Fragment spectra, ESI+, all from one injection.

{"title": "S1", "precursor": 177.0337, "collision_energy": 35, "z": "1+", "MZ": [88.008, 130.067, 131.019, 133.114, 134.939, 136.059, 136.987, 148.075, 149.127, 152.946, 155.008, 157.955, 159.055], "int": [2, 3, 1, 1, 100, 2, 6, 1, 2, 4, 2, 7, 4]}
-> Reads as inorganic or metal-containing ion. (p = 0.80). RT 3.7 min.

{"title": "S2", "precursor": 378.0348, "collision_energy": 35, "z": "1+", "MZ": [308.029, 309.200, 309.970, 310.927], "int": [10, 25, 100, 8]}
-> Reads as inorganic or metal-containing ion. (p = 0.65). RT 3.7 min.

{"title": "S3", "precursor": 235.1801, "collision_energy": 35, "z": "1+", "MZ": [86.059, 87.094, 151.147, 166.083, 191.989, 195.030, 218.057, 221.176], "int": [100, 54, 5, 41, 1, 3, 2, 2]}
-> Best ion formula, uncertain: C14H23N2O+. (p = 0.53). RT 3.5 min.
Fragment ions: 151.147 = C11H19+ | 86.059 = C4H8NO+

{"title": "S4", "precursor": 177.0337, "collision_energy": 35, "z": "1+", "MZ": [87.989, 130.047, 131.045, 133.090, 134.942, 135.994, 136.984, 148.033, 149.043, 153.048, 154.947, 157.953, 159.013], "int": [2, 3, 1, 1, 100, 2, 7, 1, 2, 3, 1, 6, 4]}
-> Reads as inorganic or metal-containing ion. This scan alone may not settle the call. (p = 0.78). RT 3.7 min.

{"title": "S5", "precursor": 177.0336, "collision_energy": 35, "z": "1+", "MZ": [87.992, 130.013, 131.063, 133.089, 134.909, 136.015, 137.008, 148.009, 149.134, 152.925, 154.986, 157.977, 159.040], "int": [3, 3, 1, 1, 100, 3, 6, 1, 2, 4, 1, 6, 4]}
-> Reads as inorganic or metal-containing ion. This scan alone may not settle the call. (p = 0.78). RT 3.6 min.

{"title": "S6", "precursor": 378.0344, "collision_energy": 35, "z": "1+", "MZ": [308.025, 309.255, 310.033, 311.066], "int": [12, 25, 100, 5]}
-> Reads as inorganic or metal-containing ion. This scan alone may not settle the call. (p = 0.78). RT 3.8 min.

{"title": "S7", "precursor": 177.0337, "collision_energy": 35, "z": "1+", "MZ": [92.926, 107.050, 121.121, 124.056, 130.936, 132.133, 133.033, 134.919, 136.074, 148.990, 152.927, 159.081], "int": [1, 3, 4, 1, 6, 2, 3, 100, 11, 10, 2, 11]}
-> Reads as inorganic or metal-containing ion. This scan alone may not settle the call. (p = 0.78). RT 3.6 min.

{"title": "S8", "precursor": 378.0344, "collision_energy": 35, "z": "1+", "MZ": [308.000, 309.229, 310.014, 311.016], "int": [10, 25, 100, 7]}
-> Reads as inorganic or metal-containing ion. This scan alone may not settle the call. (p = 0.78). RT 3.7 min.

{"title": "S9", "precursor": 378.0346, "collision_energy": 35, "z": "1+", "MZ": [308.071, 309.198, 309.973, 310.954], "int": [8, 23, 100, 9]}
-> Reads as inorganic or metal-containing ion. This scan alone may not settle the call. (p = 0.78). RT 3.6 min.

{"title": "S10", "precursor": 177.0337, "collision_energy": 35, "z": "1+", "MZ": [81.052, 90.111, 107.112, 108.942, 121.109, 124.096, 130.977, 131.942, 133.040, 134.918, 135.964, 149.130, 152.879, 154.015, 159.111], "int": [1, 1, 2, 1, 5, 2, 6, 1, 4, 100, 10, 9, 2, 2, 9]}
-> Reads as inorganic or metal-containing ion. This scan alone may not settle the call. (p = 0.78). RT 3.6 min.

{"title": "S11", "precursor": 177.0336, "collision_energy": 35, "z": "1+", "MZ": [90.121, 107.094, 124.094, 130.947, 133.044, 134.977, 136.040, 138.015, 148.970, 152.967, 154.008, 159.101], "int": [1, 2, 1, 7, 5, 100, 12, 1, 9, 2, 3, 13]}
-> Reads as inorganic or metal-containing ion. This scan alone may not settle the call. (p = 0.78). RT 3.8 min.

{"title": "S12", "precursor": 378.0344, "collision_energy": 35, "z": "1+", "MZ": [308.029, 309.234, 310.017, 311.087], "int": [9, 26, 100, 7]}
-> Reads as inorganic or metal-containing ion. This scan alone may not settle the call. (p = 0.78). RT 3.6 min.

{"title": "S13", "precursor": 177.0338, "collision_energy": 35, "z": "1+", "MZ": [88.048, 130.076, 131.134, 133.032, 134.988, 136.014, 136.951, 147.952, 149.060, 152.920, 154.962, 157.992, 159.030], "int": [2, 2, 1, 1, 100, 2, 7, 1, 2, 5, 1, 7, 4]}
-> Reads as inorganic or metal-containing ion. This scan alone may not settle the call. (p = 0.78). RT 3.7 min.

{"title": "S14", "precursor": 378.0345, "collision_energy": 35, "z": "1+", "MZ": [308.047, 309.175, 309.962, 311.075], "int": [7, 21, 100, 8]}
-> Reads as inorganic or metal-containing ion. This scan alone may not settle the call. (p = 0.78). RT 3.6 min.

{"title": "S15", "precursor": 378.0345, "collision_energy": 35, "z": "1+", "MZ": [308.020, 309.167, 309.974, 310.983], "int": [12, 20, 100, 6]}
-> Reads as inorganic or metal-containing ion. (p = 0.80). RT 3.7 min.

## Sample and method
Listed for the study as a whole: Jatropha curcas, blank sample
MS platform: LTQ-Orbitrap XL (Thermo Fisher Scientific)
Run details: organism: Jatropha curcas; dev stage: stage 2; isolate: KDRI2022_SE15_JC0002
Data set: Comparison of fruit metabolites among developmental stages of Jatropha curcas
